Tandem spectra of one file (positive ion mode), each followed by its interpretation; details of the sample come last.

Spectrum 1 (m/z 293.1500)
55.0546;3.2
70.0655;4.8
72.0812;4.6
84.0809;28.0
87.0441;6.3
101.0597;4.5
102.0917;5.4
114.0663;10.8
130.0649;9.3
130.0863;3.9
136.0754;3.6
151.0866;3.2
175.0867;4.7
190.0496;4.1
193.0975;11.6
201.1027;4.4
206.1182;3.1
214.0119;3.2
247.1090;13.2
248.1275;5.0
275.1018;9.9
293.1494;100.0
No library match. Formula: undetermined. Neutral losses: C2H6O to 247.1090. Fragments with one fitting formula: 151.0866 C8H11N2O+, 136.0754 C8H10NO+, 130.0863 C6H12NO2+, 130.0649 C9H8N+, 114.0663 C4H8N3O+, 102.0917 C5H12NO+, 101.0597 C5H9O2+, 87.0441 C4H7O2+, 84.0809 C5H10N+, 72.0812 C4H10N+, 70.0655 C4H8N+, 55.0546 C4H7+. Eluted at 0.5 min.

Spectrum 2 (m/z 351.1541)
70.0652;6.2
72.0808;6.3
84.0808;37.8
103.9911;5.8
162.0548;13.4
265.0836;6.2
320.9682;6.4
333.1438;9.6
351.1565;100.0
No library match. Ranked ion formulas (unconfirmed): C17H23N2O6+, score 0.81. If right, neutral C17H22N2O6, [M+H]+. Assuming C17H23N2O6+: fragment formulas: 333.1438 C17H21N2O5+, 162.0548 C9H8NO2+, 84.0808 C5H10N+, 72.0808 C4H10N+, 70.0652 C4H8N+. Neutral losses: H2O to 333.1438. Eluted at 0.6 min.

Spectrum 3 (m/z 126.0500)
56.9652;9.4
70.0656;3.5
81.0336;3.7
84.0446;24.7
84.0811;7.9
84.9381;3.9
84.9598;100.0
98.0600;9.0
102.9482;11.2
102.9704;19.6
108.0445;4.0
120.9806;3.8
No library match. Formula: undetermined. Eluted at 0.7 min.

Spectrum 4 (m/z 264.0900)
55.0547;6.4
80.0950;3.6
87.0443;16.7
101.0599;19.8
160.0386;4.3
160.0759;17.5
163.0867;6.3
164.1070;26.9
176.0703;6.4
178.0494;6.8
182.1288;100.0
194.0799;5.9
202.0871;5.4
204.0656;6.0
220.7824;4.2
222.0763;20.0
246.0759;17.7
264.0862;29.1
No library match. Formula: undetermined. Fragments with one fitting formula: 101.0599 C5H9O2+, 87.0443 C4H7O2+, 55.0547 C4H7+. Eluted at 0.8 min.

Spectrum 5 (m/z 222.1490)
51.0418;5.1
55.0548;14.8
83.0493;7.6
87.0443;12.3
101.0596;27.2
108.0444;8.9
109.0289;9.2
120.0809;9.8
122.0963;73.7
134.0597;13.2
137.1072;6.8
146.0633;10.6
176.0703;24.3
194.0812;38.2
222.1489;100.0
Tentative composition C13H20NO2+. This scan alone may not settle the call. Estimated probability 0.90. Eluted at 0.8 min.
Peak formulas, by exact mass: 222.1489 = C13H20NO2+ precursor; 134.0597 = C8H8NO+ (C5H12O lost); 122.0963 = C8H12N+; 120.0809 = C8H10N+; 109.0289 = C6H5O2+; 108.0444 = C6H6NO+; 101.0596 = C5H9O2+; 87.0443 = C4H7O2+; 83.0493 = C5H7O+; 55.0548 = C4H7+

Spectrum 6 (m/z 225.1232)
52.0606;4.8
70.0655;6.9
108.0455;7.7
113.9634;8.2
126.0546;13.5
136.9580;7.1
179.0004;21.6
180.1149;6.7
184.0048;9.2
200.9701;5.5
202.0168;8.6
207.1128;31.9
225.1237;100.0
C11H17N2O3+; most likely C11H16N2O3 as [M+H]+. No structure assigned. Eluted at 1.1 min.

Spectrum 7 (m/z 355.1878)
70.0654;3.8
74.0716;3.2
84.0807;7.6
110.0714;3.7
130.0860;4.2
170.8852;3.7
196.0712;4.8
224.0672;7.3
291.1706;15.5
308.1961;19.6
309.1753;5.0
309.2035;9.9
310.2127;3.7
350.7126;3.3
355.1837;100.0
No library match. Formula: undetermined. Fragments with one fitting formula: 130.0860 C6H12NO2+, 110.0714 C5H8N3+, 84.0807 C5H10N+, 74.0716 C2H8N3+, 70.0654 C4H8N+. Eluted at 2.3 min.

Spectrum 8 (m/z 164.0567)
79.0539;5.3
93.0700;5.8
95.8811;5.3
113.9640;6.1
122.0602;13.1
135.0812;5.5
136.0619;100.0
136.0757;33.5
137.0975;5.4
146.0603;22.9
C6H6N5O+; most likely C6H5N5O as [M+H]+. No structure assigned. Estimated probability 0.82. Eluted at 2.3 min.
Peak formulas, by exact mass: 136.0619 = C5H6N5+ (CO lost)
Ranked candidates for C6H5N5O [M+H]+: N-(7H-purin-6-yl)formamide, O=CNc1ncnc2nc[nH]c12 (in silico): 0.13; none of these: 0.87

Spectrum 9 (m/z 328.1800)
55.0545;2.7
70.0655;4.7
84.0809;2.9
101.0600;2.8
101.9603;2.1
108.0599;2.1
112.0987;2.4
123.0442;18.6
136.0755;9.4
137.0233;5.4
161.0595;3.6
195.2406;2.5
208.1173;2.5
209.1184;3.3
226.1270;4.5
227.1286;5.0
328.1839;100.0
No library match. Formula: undetermined. Fragments with one fitting formula: 136.0755 C8H10NO+, 123.0442 C7H7O2+, 101.0600 C5H9O2+, 84.0809 C5H10N+, 70.0655 C4H8N+, 55.0545 C4H7+. Eluted at 2.4 min.

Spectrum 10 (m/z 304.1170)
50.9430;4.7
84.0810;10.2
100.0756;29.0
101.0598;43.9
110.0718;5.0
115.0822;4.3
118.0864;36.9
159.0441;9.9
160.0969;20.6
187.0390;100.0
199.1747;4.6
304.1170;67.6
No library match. Ranked ion formulas (unconfirmed): C16H18NO5+, score 0.83. If right, neutral C16H17NO5, [M+H]+. Assuming C16H18NO5+: assigned ions: 187.0390 C11H7O3+, 159.0441 C10H7O2+, 118.0864 C5H12NO2+, 101.0598 C5H9O2+, 100.0756 C5H10NO+, 84.0810 C5H10N+. Eluted at 2.6 min.

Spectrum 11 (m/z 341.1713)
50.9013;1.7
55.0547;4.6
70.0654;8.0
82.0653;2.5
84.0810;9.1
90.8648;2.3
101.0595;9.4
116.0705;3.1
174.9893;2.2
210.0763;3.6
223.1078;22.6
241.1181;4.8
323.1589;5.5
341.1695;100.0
Tentative composition C16H25N2O6+. Estimated probability 0.68. Eluted at 2.6 min.
Peak formulas, by exact mass: 341.1695 = C16H25N2O6+ precursor; 323.1589 = C16H23N2O5+ (H2O lost); 241.1181 = C11H17N2O4+; 223.1078 = C11H15N2O3+; 210.0763 = C10H12NO4+; 116.0705 = C5H10NO2+; 101.0595 = C5H9O2+; 84.0810 = C5H10N+; 82.0653 = C5H8N+; 70.0654 = C4H8N+; 55.0547 = C4H7+

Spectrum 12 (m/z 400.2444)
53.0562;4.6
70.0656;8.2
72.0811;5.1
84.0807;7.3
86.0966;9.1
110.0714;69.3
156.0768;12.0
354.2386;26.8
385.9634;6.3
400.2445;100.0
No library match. Ranked ion formulas (unconfirmed): C19H34N3O6+, score 0.75. If right, neutral C19H33N3O6, [M+H]+. Assuming C19H34N3O6+: fragment formulas: 354.2386 C18H32N3O4+, 156.0768 C6H10N3O2+, 110.0714 C5H8N3+, 86.0966 C5H12N+, 84.0807 C5H10N+, 72.0811 C4H10N+, 70.0656 C4H8N+. Neutral losses: CH2O2 to 354.2386. Eluted at 2.7 min.

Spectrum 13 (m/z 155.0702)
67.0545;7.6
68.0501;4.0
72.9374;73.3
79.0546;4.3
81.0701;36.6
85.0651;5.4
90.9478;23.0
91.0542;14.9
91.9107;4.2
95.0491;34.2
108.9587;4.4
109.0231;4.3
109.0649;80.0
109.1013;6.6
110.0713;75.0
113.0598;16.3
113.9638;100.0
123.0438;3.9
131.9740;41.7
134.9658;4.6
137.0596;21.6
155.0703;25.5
Composition C8H11O3+; not identified further. This scan alone may not settle the call. Eluted at 2.7 min.

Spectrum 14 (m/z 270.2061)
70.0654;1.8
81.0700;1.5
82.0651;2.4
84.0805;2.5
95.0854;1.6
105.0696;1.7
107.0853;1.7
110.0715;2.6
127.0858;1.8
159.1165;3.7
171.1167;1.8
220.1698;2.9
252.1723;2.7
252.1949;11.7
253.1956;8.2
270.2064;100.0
Tentative composition C15H28NO3+. Estimated probability 0.75. Eluted at 2.9 min.
Peak formulas, by exact mass: 270.2064 = C15H28NO3+ precursor; 252.1949 = C15H26NO2+ (H2O lost); 252.1723 = C15H24O3+•; 220.1698 = C14H22NO+ (CH6O2 lost); 171.1167 = C13H15+ (C2H13NO3 lost); 159.1165 = C12H15+; 107.0853 = C8H11+; 105.0696 = C8H9+; 95.0854 = C7H11+; 84.0805 = C5H10N+; 82.0651 = C5H8N+; 81.0700 = C6H9+; 70.0654 = C4H8N+

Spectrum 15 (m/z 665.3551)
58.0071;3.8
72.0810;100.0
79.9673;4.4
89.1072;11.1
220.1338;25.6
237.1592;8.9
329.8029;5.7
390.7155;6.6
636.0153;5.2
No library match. Formula: undetermined. Fragments with one fitting formula: 89.1072 C4H13N2+, 72.0810 C4H10N+. Eluted at 3.2 min.

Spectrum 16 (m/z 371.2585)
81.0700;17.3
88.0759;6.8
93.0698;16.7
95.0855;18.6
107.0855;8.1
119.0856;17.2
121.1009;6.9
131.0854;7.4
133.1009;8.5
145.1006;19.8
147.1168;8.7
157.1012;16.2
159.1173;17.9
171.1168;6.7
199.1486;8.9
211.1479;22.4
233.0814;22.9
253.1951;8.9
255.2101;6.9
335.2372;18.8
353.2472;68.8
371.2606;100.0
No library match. Formula: undetermined. Neutral losses: 2 H2O to 335.2372. Fragments with one fitting formula: 171.1168 C13H15+, 159.1173 C12H15+, 157.1012 C12H13+, 147.1168 C11H15+, 145.1006 C11H13+, 133.1009 C10H13+, 131.0854 C10H11+, 121.1009 C9H13+, 119.0856 C9H11+, 107.0855 C8H11+, 95.0855 C7H11+, 93.0698 C7H9+, 88.0759 C4H10NO+, 81.0700 C6H9+. Eluted at 3.7 min.

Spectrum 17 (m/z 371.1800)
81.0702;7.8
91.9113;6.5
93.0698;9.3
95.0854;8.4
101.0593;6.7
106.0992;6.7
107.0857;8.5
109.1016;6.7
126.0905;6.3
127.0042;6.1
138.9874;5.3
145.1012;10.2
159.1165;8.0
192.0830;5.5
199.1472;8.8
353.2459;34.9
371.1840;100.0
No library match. Formula: undetermined. Fragments with one fitting formula: 159.1165 C12H15+, 145.1012 C11H13+, 109.1016 C8H13+, 107.0857 C8H11+, 101.0593 C5H9O2+, 95.0854 C7H11+, 93.0698 C7H9+, 81.0702 C6H9+. Eluted at 3.8 min.

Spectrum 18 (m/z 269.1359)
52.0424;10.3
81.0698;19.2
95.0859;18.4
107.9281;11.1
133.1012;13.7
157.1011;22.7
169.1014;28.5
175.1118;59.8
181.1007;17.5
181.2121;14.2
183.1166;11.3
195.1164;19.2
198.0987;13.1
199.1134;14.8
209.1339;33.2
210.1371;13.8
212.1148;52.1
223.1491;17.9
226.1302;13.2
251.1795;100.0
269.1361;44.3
Tentative composition C12H22NaO5+. This spectrum alone may not be enough to confirm it. Eluted at 4.0 min.

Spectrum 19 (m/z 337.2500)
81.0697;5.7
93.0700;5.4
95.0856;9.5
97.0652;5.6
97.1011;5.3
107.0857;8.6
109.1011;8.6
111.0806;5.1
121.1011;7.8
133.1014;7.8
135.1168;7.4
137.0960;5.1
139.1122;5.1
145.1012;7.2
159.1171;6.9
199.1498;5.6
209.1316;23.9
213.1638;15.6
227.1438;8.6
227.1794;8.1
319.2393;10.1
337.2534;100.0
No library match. Formula: undetermined. Neutral losses: H2O to 319.2393. Fragments with one fitting formula: 159.1171 C12H15+, 145.1012 C11H13+, 139.1122 C9H15O+, 137.0960 C9H13O+, 135.1168 C10H15+, 133.1014 C10H13+, 121.1011 C9H13+, 111.0806 C7H11O+, 109.1011 C8H13+, 107.0857 C8H11+, 97.1011 C7H13+, 97.0652 C6H9O+, 95.0856 C7H11+, 93.0700 C7H9+, 81.0697 C6H9+. Eluted at 4.0 min.

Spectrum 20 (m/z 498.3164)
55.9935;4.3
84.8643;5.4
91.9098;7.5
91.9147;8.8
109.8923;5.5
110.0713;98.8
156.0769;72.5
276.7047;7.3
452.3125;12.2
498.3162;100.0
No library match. Ranked ion formulas (unconfirmed): C25H44N3O7+, score 0.60. If right, neutral C25H43N3O7, [M+H]+. Assuming C25H44N3O7+: fragments: 452.3125 C24H42N3O5+, 156.0769 C6H10N3O2+, 110.0713 C5H8N3+. Neutral losses: CH2O2 to 452.3125. Eluted at 4.1 min.

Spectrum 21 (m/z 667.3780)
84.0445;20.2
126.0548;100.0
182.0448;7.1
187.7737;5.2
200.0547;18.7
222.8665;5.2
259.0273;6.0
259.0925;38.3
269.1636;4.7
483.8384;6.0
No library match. Formula: undetermined. Fragments with one fitting formula: 126.0548 C6H8NO2+, 84.0445 C4H6NO+. Eluted at 4.2 min.

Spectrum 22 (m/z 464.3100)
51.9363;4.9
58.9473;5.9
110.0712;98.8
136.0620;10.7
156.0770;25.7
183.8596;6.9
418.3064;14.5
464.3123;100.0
Tentative composition C25H42N3O5+. Class: Carboxylic acids and derivatives. This scan alone may not settle the call. Estimated probability 0.88. Eluted at 4.4 min.
Peak formulas, by exact mass: 464.3123 = C25H42N3O5+ precursor; 418.3064 = C24H40N3O3+ (CH2O2 lost); 156.0770 = C6H10N3O2+; 110.0712 = C5H8N3+

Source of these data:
Source: Mus musculus
Acquired on: Q Exactive
Material: feces
Time: day 48
Social defeat: SHC
Treatment: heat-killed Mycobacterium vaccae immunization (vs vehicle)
Latitude and longitude as deposited: 40.10 N, 107.25 W
Strain: C57BL/6N
Setting: normal light:dark cycle
Method: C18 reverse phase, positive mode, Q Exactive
Project: ONR Primary - Stool
Tags: GNPS, stool, sleep, metabolomics
